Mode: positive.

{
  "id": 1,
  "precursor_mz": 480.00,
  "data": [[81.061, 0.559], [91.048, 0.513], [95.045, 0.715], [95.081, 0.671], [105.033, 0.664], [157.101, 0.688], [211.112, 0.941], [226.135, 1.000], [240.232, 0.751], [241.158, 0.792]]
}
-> Low-mass fragments fit 157.101 C12H13+. Elutes at 18.3 min.

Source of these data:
Organism listed for the study: Water
Study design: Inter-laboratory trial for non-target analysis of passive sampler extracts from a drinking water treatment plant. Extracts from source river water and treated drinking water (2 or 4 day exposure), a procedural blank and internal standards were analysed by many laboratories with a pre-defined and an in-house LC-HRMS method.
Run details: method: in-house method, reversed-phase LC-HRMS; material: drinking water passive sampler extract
